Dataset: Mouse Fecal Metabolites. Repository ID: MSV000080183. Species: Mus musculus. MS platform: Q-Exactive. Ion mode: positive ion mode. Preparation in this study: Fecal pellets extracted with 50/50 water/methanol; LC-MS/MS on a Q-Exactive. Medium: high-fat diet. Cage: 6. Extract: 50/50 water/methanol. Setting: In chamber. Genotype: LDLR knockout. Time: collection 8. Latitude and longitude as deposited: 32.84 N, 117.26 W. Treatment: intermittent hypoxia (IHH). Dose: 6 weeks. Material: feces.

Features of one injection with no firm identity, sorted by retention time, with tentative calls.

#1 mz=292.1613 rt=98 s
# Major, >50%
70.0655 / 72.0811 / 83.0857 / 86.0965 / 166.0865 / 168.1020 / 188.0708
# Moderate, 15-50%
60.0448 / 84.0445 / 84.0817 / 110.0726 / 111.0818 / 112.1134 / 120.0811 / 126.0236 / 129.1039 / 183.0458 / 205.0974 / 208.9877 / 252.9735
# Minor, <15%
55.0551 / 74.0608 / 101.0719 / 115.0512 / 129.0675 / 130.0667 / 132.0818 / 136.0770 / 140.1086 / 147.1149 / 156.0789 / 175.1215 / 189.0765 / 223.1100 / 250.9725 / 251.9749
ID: By mass alone: 101.0719 C4H9N2O+, 86.0965 C5H12N+, 84.0817 C5H10N+, 84.0445 C4H6NO+, 83.0857 C6H11+, 74.0608 C3H8NO+, 72.0811 C4H10N+, 70.0655 C4H8N+, 60.0448 C2H6NO+, 55.0551 C4H7+. Possible markers: 86.0965 (leucine or isoleucine immonium), 84.0817 (lysine or pipecolate immonium), 84.0445 (glutamate or glutamine fragment).

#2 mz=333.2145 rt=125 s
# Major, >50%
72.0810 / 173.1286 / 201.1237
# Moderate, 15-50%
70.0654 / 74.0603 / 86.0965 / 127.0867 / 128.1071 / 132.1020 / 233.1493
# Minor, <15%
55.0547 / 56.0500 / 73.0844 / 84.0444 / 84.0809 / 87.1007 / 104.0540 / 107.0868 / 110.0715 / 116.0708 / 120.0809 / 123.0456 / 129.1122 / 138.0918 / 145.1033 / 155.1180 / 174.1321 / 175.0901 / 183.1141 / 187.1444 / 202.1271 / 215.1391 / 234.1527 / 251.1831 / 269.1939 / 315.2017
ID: Tentative formulas, best first: C14H29N4O5+, score 0.33. By mass alone: 138.0918 C8H12NO+, 120.0809 C8H10N+, 116.0708 C5H10NO2+, 86.0965 C5H12N+, 84.0809 C5H10N+, 84.0444 C4H6NO+, 74.0603 C3H8NO+, 72.0810 C4H10N+, 70.0654 C4H8N+, 56.0500 C3H6N+, 55.0547 C4H7+. Possible markers: 86.0965 (leucine or isoleucine immonium), 70.0654 (proline immonium).

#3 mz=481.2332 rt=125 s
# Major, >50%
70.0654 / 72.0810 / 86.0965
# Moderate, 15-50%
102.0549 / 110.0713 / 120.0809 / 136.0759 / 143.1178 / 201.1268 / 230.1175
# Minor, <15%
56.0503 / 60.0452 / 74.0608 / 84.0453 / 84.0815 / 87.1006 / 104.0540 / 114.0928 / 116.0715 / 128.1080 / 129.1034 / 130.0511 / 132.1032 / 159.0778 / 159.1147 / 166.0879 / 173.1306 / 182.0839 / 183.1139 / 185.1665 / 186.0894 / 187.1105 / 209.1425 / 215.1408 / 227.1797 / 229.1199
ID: By mass alone: 120.0809 C8H10N+, 102.0549 C4H8NO2+, 86.0965 C5H12N+, 84.0815 C5H10N+, 84.0453 C4H6NO+, 74.0608 C3H8NO+, 72.0810 C4H10N+, 70.0654 C4H8N+. Possible markers: 120.0809 (phenylalanine immonium), 86.0965 (leucine or isoleucine immonium), 70.0654 (proline immonium).

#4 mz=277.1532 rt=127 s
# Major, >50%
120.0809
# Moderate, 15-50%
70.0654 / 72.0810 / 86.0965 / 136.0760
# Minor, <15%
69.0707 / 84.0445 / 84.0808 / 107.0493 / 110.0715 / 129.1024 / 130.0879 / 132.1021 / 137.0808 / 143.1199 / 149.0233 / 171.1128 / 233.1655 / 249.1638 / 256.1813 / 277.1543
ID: Likely Cyclo(Tyr-Leu), CC(C)CC1NC(=O)C(Cc2ccc(O)cc2)NC1=O or a close isomer (C15H20N2O3, [M+H]+).
Candidates for C15H20N2O3 [M+H]+, with the chance of each: 0.42 Cyclo(Tyr-Leu), CC(C)CC1NC(=O)C(Cc2ccc(O)cc2)NC1=O | 0.07 CCC(C)C1NC(=O)C(Cc2ccc(O)cc2)NC1=O | 0.51 not listed
Annotated peaks: 277.1543 = precursor | 136.0760 = C8H10NO+ | 132.1021 = C6H14NO2+ | 129.1024 = C6H13N2O+ | 120.0809 = C8H10N+ | 107.0493 = C7H7O+ | 86.0965 = C5H12N+ | 84.0808 = C5H10N+ | 72.0810 = C4H10N+ | 70.0654 = C4H8N+

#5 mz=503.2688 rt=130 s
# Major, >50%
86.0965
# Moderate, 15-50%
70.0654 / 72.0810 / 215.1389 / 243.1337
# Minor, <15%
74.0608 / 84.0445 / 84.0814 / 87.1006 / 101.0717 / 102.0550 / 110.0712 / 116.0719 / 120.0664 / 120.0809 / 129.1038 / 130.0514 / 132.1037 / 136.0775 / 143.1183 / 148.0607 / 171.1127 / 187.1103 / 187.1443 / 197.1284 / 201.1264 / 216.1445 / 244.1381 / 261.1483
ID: Tentative composition C22H39N4O9+.
Annotated peaks: 261.1483 = C16H21O3+ | 243.1337 = C11H19N2O4+ | 215.1389 = C10H19N2O3+ | 197.1284 = C10H17N2O2+ | 187.1443 = C9H19N2O2+ | 171.1127 = C8H15N2O2+ | 148.0607 = C5H10NO4+ | 143.1183 = C7H15N2O+ | 120.0809 = C8H10N+ | 110.0712 = C5H8N3+ | 102.0550 = C4H8NO2+ | 86.0965 = C5H12N+ | 84.0814 = C5H10N+ | 84.0445 = C4H6NO+ | 74.0608 = C3H8NO+ | 72.0810 = C4H10N+ | 70.0654 = C4H8N+

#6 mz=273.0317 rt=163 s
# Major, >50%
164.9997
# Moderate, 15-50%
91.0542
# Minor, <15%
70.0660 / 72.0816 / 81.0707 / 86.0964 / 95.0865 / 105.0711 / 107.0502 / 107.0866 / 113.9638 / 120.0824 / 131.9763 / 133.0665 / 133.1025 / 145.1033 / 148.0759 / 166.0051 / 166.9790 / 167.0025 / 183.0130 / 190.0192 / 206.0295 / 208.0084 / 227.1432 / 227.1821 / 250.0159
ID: By mass alone: 91.0542 C7H7+. Possible markers: 91.0542 (benzyl or tropylium).

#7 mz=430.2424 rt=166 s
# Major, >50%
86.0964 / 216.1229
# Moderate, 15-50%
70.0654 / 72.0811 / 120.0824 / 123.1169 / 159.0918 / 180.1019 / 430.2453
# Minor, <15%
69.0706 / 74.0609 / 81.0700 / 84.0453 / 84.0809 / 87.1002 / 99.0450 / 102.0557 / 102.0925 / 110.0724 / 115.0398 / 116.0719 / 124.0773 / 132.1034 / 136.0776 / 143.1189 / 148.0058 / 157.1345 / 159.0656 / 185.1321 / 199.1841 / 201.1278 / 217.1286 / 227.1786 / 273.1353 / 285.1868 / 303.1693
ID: By mass alone: 159.0918 C10H11N2+, 157.1345 C8H17N2O+, 143.1189 C7H15N2O+, 123.1169 C9H15+, 115.0398 C5H7O3+, 86.0964 C5H12N+, 84.0809 C5H10N+, 84.0453 C4H6NO+, 81.0700 C6H9+, 74.0609 C3H8NO+, 72.0811 C4H10N+, 70.0654 C4H8N+. Possible markers: 159.0918 (tryptophan immonium), 86.0964 (leucine or isoleucine immonium), 70.0654 (proline immonium).

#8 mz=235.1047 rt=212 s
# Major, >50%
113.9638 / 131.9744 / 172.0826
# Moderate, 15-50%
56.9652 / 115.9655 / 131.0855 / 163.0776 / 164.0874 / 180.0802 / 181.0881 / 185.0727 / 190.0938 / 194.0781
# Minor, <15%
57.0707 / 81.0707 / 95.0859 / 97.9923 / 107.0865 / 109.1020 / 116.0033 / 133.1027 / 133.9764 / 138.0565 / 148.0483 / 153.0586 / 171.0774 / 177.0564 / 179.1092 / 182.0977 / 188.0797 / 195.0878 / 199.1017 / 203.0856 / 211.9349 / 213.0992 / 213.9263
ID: By mass alone: 109.1020 C8H13+, 95.0859 C7H11+, 57.0707 C4H9+.

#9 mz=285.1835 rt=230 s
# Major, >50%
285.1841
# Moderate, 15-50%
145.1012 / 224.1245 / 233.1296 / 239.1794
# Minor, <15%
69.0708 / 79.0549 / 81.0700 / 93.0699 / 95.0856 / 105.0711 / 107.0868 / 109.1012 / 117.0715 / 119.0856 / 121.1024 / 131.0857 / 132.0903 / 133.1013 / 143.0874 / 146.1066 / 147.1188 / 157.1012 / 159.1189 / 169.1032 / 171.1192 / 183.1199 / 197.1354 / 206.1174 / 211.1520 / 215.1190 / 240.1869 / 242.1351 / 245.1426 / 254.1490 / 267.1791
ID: Composition C19H25O2+; not identified further.

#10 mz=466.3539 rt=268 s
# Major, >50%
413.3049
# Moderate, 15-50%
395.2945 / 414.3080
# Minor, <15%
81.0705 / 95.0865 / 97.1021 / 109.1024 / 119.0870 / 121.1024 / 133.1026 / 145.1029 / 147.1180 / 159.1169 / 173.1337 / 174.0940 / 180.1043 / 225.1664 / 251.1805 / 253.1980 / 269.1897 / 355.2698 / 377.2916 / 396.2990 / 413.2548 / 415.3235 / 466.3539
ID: Likely formula C27H44O5 ([M+NH4]+, ion C27H48NO5+). A better scan would help confirm this.
Candidates for C27H44O5 [M+NH4]+, with the chance of each: 0.28 CC(=CCCC(C)C1CCC2C3C(O)CC4CC(O)CCC4(C)C3CC(O)C12C)C(=O)O | 0.07 C=CCC1C(O)C2C(CC(O)C3(C)C(C(C)CCC(=O)O)CCC23)C2(C)CCC(O)CC12 | 0.65 not listed
Annotated peaks: 466.3539 = precursor | 413.3049 = C27H41O3+ (loss of 2 H2O + NH3) | 395.2945 = C27H39O2+ (loss of H9NO3) | 159.1169 = C12H15+ | 95.0865 = C7H11+

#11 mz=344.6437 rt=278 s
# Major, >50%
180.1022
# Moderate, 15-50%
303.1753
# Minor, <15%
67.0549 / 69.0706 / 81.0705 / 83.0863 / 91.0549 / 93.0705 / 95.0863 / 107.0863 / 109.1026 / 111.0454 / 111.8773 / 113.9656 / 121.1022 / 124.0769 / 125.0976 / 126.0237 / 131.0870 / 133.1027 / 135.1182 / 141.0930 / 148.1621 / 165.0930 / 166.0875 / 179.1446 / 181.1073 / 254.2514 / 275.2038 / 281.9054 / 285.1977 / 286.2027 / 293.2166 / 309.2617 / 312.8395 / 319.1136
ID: By mass alone: 121.1022 C9H13+, 107.0863 C8H11+, 95.0863 C7H11+, 93.0705 C7H9+, 91.0549 C7H7+, 83.0863 C6H11+, 81.0705 C6H9+, 67.0549 C5H7+.

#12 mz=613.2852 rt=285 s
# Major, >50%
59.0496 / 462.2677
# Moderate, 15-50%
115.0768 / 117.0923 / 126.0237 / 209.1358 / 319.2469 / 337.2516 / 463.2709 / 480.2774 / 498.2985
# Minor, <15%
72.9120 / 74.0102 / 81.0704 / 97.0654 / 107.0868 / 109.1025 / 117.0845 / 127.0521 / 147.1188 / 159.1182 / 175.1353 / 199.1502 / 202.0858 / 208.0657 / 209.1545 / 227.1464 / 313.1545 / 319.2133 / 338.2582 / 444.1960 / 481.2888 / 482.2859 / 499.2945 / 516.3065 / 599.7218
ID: [M+NH4]+ of C26H45NO10S2; a weak lead is 3-Sulfocholyltaurine, CC(CCC(=O)NCCS(=O)(=O)O)C1CCC2C3C(O)CC4CC(OS(=O)(=O)O)CCC4(C)C3CC(O)C12C or something close to it. Class: Steroids and steroid derivatives.
Candidates for C26H45NO10S2 [M+NH4]+, with the chance of each: 0.10 3-Sulfocholyltaurine, CC(CCC(=O)NCCS(=O)(=O)O)C1CCC2C3C(O)CC4CC(OS(=O)(=O)O)CCC4(C)C3CC(O)C12C | 0.03 CC(CCC(=O)NCCS(=O)(=O)O)C1CCC2C3C(OS(=O)(=O)O)CC4CC(O)CCC4(C)C3CC(O)C12C | 0.87 not listed
Annotated peaks: 499.2945 = C23H47O9S+ | 462.2677 = C22H40NO9+ | 313.1545 = C18H21N2O3+ | 227.1464 = C13H23OS+ | 209.1545 = C13H21O2+ | 209.1358 = C13H21S+ | 202.0858 = C12H12NO2+ | 97.0654 = C6H9O+ | 81.0704 = C6H9+ | 59.0496 = C3H7O+

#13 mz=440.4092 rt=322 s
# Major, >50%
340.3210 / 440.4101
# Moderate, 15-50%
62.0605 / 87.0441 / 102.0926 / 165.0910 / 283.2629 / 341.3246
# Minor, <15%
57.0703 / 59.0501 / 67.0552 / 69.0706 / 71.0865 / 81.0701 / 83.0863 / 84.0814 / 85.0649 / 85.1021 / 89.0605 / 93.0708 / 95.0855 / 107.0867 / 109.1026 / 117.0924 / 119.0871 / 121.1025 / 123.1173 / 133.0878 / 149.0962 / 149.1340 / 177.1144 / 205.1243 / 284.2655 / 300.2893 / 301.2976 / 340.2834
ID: Likely formula C27H53NO3 ([M+H]+, ion C27H54NO3+).
Candidates for C27H53NO3 [M+H]+, with the chance of each: 0.13 CCCCCCCCCCCCCCCC(=O)OCCN1C(C)(C)CC(O)CC1(C)C (in silico) | 0.87 not listed
Annotated peaks: 440.4101 = precursor | 340.3210 = C21H42NO2+ | 340.2834 = C20H38NO3+ | 300.2893 = C18H38NO2+ | 283.2629 = C18H35O2+ | 165.0910 = C10H13O2+ | 149.0962 = C10H13O+ | 123.1173 = C9H15+ | 95.0855 = C7H11+ | 93.0708 = C7H9+ | 87.0441 = C4H7O2+ | 85.1021 = C6H13+ | 85.0649 = C5H9O+ | 83.0863 = C6H11+ | 81.0701 = C6H9+ | 71.0865 = C5H11+ | 62.0605 = C2H8NO+ | 59.0501 = C3H7O+ | 57.0703 = C4H9+

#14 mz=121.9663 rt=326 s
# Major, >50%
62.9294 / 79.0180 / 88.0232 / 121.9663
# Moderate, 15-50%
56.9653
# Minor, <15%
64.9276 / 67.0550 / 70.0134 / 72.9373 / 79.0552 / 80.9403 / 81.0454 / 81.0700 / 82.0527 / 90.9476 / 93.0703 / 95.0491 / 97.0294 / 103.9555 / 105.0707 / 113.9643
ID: Losses from the precursor: H2O to 103.9555.

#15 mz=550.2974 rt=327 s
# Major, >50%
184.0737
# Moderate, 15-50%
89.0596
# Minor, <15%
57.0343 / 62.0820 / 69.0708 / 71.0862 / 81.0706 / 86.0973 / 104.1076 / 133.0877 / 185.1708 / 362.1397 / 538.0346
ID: By mass alone: 104.1076 C5H14NO+, 89.0596 C4H9O2+, 86.0973 C5H12N+, 81.0706 C6H9+, 71.0862 C5H11+, 69.0708 C5H9+, 57.0343 C3H5O+. Possible markers: 89.0596 (polyethylene glycol unit).

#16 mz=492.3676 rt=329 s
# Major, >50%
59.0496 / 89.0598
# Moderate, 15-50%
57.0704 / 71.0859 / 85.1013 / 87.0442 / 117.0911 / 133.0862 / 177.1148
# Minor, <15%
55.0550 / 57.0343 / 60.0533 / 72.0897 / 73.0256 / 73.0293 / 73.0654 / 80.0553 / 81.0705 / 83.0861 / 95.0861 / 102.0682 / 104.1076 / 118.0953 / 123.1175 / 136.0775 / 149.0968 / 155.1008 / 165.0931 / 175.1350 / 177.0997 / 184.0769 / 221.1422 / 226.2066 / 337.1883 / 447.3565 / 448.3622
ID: By mass alone: 133.0862 C6H13O3+, 104.1076 C5H14NO+, 89.0598 C4H9O2+, 87.0442 C4H7O2+, 85.1013 C6H13+, 73.0293 C3H5O2+, 71.0859 C5H11+, 59.0496 C3H7O+, 57.0704 C4H9+, 57.0343 C3H5O+. Possible markers: 133.0862 (polyethylene glycol unit), 89.0598 (polyethylene glycol unit).
